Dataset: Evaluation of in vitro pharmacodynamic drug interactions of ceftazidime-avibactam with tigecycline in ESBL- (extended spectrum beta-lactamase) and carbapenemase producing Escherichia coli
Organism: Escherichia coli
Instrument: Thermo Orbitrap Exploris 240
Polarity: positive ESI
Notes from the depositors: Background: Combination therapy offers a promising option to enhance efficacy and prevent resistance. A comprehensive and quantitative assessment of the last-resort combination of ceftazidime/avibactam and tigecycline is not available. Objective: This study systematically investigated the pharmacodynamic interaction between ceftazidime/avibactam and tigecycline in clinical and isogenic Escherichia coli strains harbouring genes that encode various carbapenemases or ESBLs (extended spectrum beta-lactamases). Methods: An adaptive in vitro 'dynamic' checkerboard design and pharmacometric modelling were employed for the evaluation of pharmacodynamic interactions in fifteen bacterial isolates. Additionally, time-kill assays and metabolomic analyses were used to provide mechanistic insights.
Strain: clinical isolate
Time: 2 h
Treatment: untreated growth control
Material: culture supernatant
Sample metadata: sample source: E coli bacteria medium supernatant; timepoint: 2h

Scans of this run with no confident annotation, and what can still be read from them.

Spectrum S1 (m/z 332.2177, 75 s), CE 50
strong (>30%): 91.054 [C7H7+] 58.065 [C3H8N+]
medium (5-30%): 240.269 86.096 [C5H12N+]
weak (<5%): 187.144 173.128 74.060 57.070 72.081
Annotation: Likely formula C15H29N3O5 ([M+H]+, ion C15H30N3O5+). This scan alone may not settle the call. Confidence 0.92. The spectrum may be mixed.
Possible structures for C15H29N3O5 [M+H]+ (probability): 0.45 Ile-Thr-Val, CCC(C)C(N)C(=O)NC(C(=O)NC(C(=O)O)C(C)C)C(C)O; 0.07 Leu-Thr-Val, CC(C)CC(N)C(=O)NC(C(=O)NC(C(=O)O)C(C)C)C(C)O; 0.48 none of these

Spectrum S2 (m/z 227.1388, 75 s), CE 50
strong (>30%): 86.096 [C5H12N+] 70.065 [C4H8N+]
medium (5-30%): 181.134 [C10H17N2O+ (loss of CH2O2)] 68.049 [C4H6N+] 125.071 [C6H9N2O+] 153.138 [C9H17N2+ (loss of C2H2O3)] 69.070 [C5H9+] 227.139 [precursor] 86.060 [C4H8NO+] 82.065 [C5H8N+] 199.087
weak (<5%): 84.045 [C4H6NO+] 181.097 [C9H13N2O2+ (loss of C2H6O)] 210.131
Annotation: Likely formula C11H18N2O3 ([M+H]+, ion C11H19N2O3+). Confidence 0.86. The spectrum may be mixed.
Possible structures for C11H18N2O3 [M+H]+ (probability): 0.08 CCC(C)C1NC(=O)C2C(O)CCN2C1=O; 0.05 CCC(C)C1NC(=O)C2CCC(O)N2C1=O; 0.04 cyclo(2-Hydroxy-Pro-Leu), CC(C)CC1NC(=O)C2(O)CCCN2C1=O; 0.04 Staphyloamide A, CCC(C)C1NC(=O)C2(O)CCCN2C1=O; 0.03 CC(C)CC1NC(=O)C2C(O)CCN2C1=O; 0.76 none of these

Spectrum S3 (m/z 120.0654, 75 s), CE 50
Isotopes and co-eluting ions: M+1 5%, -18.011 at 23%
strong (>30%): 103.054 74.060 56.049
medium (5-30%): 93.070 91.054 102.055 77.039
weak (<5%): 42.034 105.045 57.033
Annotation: Composition C4H10NO3+; not identified further.

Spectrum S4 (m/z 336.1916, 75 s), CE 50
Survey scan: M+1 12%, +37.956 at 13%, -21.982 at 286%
strong (>30%): 120.081 [C8H10N+] 72.081 [C4H10N+]
medium (5-30%): 219.150 [C13H19N2O+] 117.082
Annotation: Likely formula C17H25N3O4 ([M+H]+, ion C17H26N3O4+). Confidence 1.00.
Possible structures for C17H25N3O4 [M+H]+ (probability): 0.30 Phe-Val-Ala, CC(NC(=O)C(NC(=O)C(N)Cc1ccccc1)C(C)C)C(=O)O; 0.09 Val-Phe-Ala, CC(NC(=O)C(Cc1ccccc1)NC(=O)C(N)C(C)C)C(=O)O; 0.04 Val-Ala-Phe, CC(NC(=O)C(N)C(C)C)C(=O)NC(Cc1ccccc1)C(=O)O; 0.57 none of these

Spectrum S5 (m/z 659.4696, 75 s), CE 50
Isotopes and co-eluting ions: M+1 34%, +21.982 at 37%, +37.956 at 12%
strong (>30%): 86.096 [C5H12N+] 72.081 [C4H10N+]
medium (5-30%): 199.181 [C11H23N2O+] 267.167 [C9H23N4O5+] 314.660 439.893 346.130
Annotation: Best ion formula, uncertain: C32H63N6O8+. Confidence 0.58.

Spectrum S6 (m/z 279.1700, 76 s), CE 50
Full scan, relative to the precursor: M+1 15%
strong (>30%): 120.081 [C8H10N+]
medium (5-30%): 86.096 [C5H12N+] 103.054 [C8H7+]
weak (<5%): 93.070 70.065 132.102 166.086
Annotation: Tentatively H-Phe-Leu-OH, CC(C)CC(NC(=O)C(N)Cc1ccccc1)C(=O)O or a related isomer (C15H22N2O3, [M+H]+). Confidence 0.55.

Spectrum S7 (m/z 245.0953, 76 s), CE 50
strong (>30%): 86.096 [C5H12N+]
medium (5-30%): 69.070 [C5H9+] 181.097 [C9H13N2O2+ (loss of CH4OS)]
weak (<5%): 125.071 [C6H9N2O+] 70.065 132.102 120.081
Annotation: Likely formula C10H16N2O3S ([M+H]+, ion C10H17N2O3S+). Likely class: Carboxylic acids and derivatives. Confidence 0.76. The spectrum may be mixed.
Possible structures for C10H16N2O3S [M+H]+ (probability): 0.15 Cyclo(L-Pro-OMet), C[S+]([O-])CCC1NC(=O)C2CCCN2C1=O; 0.85 none of these

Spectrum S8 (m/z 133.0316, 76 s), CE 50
strong (>30%): 87.026 [C4H7S+ (loss of CH2O2)] 61.011 [C2H5S+ (loss of C3H4O2)]
medium (5-30%): 44.979 [CHS+ (loss of C4H8O2)] 87.100 58.995 [C2H3S+ (loss of C3H6O2)] 133.032 [precursor] 85.029 [C4H5O2+ (loss of CH4S)] 53.038 [C4H5+ (loss of CH4O2S)] 58.037 57.034 [C3H5O+ (loss of C2H4OS)] 41.038 [C3H5+ (loss of C2H4O2S)] 123.867 61.987
Annotation: Likely formula C5H8O2S ([M+H]+, ion C5H9O2S+). Confidence 0.72. The spectrum may be mixed.
Possible structures for C5H8O2S [M+H]+ (probability): 0.19 3-methylsulfanyloxolan-2-one, CSC1CCOC1=O; 0.81 none of these
